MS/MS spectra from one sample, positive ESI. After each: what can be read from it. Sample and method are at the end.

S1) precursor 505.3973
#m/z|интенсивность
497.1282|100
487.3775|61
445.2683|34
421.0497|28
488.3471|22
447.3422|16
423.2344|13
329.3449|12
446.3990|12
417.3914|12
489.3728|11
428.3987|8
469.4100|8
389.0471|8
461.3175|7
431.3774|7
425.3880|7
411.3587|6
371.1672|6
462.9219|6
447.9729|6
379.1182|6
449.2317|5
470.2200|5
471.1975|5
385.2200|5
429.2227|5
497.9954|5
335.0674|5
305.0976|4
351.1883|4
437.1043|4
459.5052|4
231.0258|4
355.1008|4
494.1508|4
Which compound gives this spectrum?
Tentative composition C30H53N2O4+. This scan alone may not settle the call. Much of the strong signal is not assigned to this ion. tR 33.0 min.

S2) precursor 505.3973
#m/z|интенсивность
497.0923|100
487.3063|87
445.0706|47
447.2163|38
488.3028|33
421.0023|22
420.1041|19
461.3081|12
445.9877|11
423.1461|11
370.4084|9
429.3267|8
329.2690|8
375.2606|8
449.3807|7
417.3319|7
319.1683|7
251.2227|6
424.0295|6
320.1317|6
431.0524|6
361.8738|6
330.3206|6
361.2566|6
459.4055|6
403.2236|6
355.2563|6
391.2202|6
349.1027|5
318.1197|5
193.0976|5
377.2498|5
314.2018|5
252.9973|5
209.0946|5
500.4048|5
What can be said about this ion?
Tentative composition C30H53N2O4+. This scan alone may not settle the call. Much of the strong signal is not assigned to this ion. tR 33.7 min.

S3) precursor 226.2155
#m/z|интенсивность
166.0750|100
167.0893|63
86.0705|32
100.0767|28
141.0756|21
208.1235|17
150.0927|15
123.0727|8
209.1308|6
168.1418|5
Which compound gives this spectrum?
Unassigned. tR 33.2 min.

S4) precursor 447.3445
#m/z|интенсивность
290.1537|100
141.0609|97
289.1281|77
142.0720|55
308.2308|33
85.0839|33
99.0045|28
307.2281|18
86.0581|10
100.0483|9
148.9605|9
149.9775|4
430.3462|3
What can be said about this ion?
Tentative composition C28H47O4+. This scan alone may not settle the call. Much of the strong signal is not assigned to this ion. tR 32.7 min.

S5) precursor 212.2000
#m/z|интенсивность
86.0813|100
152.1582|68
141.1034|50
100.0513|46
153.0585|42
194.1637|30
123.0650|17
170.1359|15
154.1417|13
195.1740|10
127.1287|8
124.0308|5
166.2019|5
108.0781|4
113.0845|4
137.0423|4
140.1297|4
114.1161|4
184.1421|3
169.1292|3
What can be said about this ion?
Tentative composition C13H26NO+. This scan alone may not settle the call. Much of the strong signal is not assigned to this ion. tR 33.8 min.

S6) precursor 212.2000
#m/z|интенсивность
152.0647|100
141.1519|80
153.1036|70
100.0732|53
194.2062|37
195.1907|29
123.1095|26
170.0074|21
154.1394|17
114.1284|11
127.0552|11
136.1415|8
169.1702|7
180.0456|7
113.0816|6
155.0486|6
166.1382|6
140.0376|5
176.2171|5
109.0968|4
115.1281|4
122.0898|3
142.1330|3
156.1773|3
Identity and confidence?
Tentative composition C13H26NO+. Much of the strong signal is not assigned to this ion. tR 32.4 min.

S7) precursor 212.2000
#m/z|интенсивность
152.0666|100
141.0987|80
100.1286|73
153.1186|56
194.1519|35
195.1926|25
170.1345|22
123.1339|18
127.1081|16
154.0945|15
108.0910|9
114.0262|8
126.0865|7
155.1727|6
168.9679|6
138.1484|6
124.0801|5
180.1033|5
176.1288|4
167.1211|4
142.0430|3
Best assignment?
Tentative composition C13H26NO+. Much of the strong signal is not assigned to this ion. tR 33.6 min.

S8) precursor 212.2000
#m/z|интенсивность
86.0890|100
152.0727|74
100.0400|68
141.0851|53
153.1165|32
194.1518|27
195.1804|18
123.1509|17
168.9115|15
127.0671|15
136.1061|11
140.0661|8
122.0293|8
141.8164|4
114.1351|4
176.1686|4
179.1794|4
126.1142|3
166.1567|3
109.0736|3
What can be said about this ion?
Tentative composition C13H26NO+. Much of the strong signal is not assigned to this ion. tR 32.1 min.

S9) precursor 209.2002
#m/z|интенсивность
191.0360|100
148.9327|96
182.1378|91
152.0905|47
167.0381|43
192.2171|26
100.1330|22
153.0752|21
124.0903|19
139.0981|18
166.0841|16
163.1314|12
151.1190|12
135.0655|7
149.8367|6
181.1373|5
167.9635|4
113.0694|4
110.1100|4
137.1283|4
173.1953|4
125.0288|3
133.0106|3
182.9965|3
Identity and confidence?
Reads as siloxane background ion. This scan alone may not settle the call. (p = 0.91). tR 33.8 min.

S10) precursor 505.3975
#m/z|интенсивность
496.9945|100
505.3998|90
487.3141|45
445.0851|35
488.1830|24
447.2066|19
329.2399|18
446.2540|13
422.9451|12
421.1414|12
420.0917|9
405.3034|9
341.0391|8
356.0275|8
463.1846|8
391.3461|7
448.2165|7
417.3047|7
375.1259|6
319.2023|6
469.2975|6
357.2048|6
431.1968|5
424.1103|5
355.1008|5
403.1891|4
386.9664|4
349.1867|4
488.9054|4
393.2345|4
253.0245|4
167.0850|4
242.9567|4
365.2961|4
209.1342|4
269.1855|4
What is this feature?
Tentative composition C30H53N2O4+. This scan alone may not settle the call. Much of the strong signal is not assigned to this ion. tR 32.7 min.

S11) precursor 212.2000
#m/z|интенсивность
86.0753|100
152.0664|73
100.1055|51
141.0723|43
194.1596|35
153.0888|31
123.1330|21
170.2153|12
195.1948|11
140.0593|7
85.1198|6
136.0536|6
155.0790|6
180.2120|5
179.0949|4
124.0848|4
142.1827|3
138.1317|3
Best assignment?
Tentative composition C13H26NO+. Much of the strong signal is not assigned to this ion. tR 33.4 min.

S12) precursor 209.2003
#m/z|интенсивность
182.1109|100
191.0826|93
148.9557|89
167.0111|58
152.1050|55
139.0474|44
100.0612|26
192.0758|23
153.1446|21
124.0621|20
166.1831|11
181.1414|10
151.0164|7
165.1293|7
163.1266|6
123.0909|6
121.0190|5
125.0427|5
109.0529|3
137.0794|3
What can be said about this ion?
Reads as siloxane background ion. This scan alone may not settle the call. (p = 0.92). tR 32.6 min.

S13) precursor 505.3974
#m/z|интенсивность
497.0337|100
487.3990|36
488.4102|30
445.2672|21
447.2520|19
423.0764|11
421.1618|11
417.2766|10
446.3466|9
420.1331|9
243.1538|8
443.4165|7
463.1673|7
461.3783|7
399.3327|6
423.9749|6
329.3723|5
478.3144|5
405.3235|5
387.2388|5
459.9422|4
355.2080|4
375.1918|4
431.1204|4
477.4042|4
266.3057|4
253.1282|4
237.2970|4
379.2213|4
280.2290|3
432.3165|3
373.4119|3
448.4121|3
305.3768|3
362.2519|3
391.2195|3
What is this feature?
Tentative composition C30H53N2O4+. This scan alone may not settle the call. Much of the strong signal is not assigned to this ion. tR 33.5 min.

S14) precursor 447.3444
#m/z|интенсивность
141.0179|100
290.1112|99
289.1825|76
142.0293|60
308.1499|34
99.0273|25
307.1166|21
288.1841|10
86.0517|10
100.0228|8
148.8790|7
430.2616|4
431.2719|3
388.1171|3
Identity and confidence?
Tentative composition C28H47O4+. This scan alone may not settle the call. Much of the strong signal is not assigned to this ion. tR 33.7 min.

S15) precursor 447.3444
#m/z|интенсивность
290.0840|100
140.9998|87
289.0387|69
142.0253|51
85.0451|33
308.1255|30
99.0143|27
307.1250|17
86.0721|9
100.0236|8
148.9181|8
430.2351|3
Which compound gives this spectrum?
Tentative composition C26H48NaO4+. Much of the strong signal is not assigned to this ion. tR 33.0 min.

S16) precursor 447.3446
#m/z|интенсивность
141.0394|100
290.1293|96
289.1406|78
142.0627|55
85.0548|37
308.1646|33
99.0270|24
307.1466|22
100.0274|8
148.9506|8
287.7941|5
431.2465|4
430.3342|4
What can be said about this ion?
Tentative composition C28H47O4+. This scan alone may not settle the call. Much of the strong signal is not assigned to this ion. tR 32.3 min.

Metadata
Mass spectrometer: LTQ Velos ETD
Study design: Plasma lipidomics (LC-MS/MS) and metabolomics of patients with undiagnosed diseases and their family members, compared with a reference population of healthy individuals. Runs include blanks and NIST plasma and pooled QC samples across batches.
Run type: blank
Method: LC-MS/MS lipidomics, positive mode
Study: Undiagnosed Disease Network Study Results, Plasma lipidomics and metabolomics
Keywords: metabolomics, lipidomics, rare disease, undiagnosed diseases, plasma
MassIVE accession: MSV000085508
